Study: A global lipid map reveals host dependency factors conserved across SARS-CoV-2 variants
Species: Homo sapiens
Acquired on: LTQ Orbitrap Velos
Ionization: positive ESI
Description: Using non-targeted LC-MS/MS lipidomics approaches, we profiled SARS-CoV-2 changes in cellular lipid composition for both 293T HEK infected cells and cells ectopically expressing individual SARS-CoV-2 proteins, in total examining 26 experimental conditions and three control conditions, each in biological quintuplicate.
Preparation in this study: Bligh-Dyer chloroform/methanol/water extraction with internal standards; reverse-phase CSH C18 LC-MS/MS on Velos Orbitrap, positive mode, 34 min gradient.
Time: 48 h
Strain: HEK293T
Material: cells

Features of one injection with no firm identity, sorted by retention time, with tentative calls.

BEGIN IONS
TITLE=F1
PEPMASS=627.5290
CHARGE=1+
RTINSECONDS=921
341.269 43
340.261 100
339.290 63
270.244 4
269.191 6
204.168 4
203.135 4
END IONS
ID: Best ion formula, uncertain: C41H69O4+. The selected precursor is its M+2 isotope peak.

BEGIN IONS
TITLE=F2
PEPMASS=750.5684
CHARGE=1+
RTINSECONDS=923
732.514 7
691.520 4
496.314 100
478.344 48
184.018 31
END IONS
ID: Best ion formula, uncertain: C40H81NO9P+. A better scan would help confirm this.

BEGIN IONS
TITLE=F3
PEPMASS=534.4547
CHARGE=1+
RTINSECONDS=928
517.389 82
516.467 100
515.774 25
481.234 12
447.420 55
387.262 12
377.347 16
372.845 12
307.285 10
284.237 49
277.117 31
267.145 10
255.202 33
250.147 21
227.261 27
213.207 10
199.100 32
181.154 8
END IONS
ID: The ion is C33H60NO4+. A better scan would help confirm this. Some main peaks are unassigned, so the spectrum may be mixed.

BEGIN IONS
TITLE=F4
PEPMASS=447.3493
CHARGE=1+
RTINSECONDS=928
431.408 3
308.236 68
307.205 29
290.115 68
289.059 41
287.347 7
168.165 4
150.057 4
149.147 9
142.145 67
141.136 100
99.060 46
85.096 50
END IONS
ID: Best ion formula, uncertain: C28H47O4+. A better scan would help confirm this. Some main peaks are unassigned, so the spectrum may be mixed.

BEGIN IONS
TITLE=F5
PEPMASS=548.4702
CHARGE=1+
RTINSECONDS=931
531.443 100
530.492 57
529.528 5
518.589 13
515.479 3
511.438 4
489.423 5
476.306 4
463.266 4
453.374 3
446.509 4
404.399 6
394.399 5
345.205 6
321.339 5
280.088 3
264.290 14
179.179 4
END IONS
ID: Best ion formula, uncertain: C34H62NO4+.
Peaks:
- 531.443 C34H59O4+

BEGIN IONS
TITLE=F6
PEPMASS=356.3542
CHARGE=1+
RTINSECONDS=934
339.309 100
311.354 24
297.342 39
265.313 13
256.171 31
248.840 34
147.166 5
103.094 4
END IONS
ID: Best ion formula, uncertain: C22H46NO2+. Some main peaks are unassigned, so the spectrum may be mixed.

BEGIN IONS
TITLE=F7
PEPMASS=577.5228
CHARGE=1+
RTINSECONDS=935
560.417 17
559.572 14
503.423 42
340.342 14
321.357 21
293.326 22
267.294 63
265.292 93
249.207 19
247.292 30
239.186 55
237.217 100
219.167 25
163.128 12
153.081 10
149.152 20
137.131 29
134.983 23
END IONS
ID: The ion is C37H69O4+. A better scan would help confirm this. Some main peaks are unassigned, so the spectrum may be mixed.

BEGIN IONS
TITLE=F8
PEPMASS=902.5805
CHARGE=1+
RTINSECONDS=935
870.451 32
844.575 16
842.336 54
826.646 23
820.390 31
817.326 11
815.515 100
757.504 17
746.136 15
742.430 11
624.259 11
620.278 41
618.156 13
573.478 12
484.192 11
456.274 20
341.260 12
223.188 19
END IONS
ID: Best ion formula, uncertain: C47H85NO13P+.

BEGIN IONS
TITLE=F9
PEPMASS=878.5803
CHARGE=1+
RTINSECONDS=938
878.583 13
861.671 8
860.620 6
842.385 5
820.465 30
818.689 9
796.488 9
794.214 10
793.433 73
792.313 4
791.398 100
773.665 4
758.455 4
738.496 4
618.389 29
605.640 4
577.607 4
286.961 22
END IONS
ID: Best ion formula, uncertain: C45H85NO13P+. A better scan would help confirm this. Some main peaks are unassigned, so the spectrum may be mixed.

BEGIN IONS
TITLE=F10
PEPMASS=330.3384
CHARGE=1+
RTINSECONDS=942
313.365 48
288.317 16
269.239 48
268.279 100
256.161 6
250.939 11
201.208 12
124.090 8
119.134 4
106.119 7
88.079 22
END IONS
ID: The ion is C20H44NO2+. Some main peaks are unassigned, so the spectrum may be mixed.

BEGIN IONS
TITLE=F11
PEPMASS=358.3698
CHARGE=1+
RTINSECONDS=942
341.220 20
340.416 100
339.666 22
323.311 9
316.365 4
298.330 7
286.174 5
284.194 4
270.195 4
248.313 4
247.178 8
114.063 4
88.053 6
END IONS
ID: Best ion formula, uncertain: C22H48NO2+. Some main peaks are unassigned, so the spectrum may be mixed.

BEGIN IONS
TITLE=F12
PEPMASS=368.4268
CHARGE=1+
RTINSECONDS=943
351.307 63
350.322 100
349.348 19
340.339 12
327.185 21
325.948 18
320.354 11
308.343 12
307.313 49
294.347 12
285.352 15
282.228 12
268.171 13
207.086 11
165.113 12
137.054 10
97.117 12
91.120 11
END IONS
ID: Best ion formula, uncertain: C25H54N+. Some main peaks are unassigned, so the spectrum may be mixed.

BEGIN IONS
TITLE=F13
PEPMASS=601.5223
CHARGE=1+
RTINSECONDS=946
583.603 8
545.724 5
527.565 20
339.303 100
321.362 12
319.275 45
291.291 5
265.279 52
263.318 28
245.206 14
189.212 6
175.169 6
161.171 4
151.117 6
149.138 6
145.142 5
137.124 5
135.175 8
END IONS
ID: Best ion formula, uncertain: C39H69O4+. Some main peaks are unassigned, so the spectrum may be mixed.

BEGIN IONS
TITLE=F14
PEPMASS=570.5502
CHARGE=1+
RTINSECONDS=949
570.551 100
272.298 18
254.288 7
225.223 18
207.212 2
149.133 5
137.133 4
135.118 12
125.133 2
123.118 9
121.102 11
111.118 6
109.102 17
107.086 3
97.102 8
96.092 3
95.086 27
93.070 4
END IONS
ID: Low-mass fragments fit 149.133 C11H17+, 137.133 C10H17+, 135.118 C10H15+, 125.133 C9H17+, 123.118 C9H15+, 121.102 C9H13+, 111.118 C8H15+, 109.102 C8H13+, 107.086 C8H11+, 97.102 C7H13+, 95.086 C7H11+, 93.070 C7H9+.

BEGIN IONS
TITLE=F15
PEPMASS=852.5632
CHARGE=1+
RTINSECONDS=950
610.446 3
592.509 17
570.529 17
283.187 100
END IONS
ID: Best ion formula, uncertain: C43H83NO13P+. A better scan would help confirm this. Some main peaks are unassigned, so the spectrum may be mixed.

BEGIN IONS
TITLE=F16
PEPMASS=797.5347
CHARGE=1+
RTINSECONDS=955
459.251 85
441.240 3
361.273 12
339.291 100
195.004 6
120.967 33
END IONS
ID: Best ion formula, uncertain: C42H79NaO10P+.
Peaks:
- 459.251 C21H41NaO7P+
- 361.273 C21H38NaO3+
- 339.291 C21H39O3+
- 195.004 C3H9NaO6P+

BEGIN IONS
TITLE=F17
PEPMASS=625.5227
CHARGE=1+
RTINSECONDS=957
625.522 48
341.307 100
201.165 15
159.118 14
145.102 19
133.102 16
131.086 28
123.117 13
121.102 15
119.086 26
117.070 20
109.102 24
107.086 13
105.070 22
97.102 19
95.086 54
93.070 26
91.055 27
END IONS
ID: Best ion formula, uncertain: C41H69O4+.
Peaks:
- 625.522 C41H69O4+ (precursor)
- 341.307 C21H41O3+
- 201.165 C15H21+
- 159.118 C12H15+
- 145.102 C11H13+
- 133.102 C10H13+
- 131.086 C10H11+
- 123.117 C9H15+
- 121.102 C9H13+
- 119.086 C9H11+
- 117.070 C9H9+
- 109.102 C8H13+
- 107.086 C8H11+
- 105.070 C8H9+
- 97.102 C7H13+
- 95.086 C7H11+
- 93.070 C7H9+
- 91.055 C7H7+

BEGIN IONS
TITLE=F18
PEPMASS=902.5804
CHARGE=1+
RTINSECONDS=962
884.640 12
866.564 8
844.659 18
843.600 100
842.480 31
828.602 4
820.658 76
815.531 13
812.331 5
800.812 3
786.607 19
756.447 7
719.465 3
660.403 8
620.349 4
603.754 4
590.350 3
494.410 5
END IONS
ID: Best ion formula, uncertain: C47H85NO13P+. A better scan would help confirm this. Some main peaks are unassigned, so the spectrum may be mixed.

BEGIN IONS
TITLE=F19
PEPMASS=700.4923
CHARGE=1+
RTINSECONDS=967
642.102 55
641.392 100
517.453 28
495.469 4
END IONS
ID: The ion is C36H72NNaO8P+. A better scan would help confirm this. Some main peaks are unassigned, so the spectrum may be mixed.

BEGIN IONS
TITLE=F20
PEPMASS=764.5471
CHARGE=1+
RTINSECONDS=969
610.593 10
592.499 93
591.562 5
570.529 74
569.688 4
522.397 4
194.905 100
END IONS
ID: Best ion formula, uncertain: C40H79NO10P+.
Peaks:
- 592.499 C37H69O3P+•
- 570.529 C38H68NO2+

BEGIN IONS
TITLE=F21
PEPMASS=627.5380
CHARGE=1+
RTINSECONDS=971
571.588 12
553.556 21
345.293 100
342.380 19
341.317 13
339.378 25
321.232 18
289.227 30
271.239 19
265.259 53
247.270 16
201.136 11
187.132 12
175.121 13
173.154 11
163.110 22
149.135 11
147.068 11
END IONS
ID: The ion is C41H71O4+. A better scan would help confirm this. Some main peaks are unassigned, so the spectrum may be mixed.

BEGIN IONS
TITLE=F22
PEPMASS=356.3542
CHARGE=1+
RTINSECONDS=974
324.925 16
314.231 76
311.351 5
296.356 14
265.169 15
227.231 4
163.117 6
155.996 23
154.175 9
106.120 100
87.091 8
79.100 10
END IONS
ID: The ion is C22H46NO2+. Some main peaks are unassigned, so the spectrum may be mixed.

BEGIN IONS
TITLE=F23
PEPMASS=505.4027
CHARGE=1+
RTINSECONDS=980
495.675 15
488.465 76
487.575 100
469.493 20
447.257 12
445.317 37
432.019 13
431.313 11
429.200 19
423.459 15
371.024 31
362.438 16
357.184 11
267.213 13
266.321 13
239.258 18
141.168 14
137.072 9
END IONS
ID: Best ion formula, uncertain: C30H53N2O4+. A better scan would help confirm this. Some main peaks are unassigned, so the spectrum may be mixed.

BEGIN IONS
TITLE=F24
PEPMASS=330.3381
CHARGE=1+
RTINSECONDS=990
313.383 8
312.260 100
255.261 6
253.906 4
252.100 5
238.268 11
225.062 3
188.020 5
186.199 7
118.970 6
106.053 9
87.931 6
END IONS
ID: Best ion formula, uncertain: C20H44NO2+. Some main peaks are unassigned, so the spectrum may be mixed.

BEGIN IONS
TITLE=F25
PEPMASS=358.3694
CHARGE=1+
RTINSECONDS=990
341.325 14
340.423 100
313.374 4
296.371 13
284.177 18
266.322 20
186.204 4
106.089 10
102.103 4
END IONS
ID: Best ion formula, uncertain: C22H48NO2+. Some main peaks are unassigned, so the spectrum may be mixed.
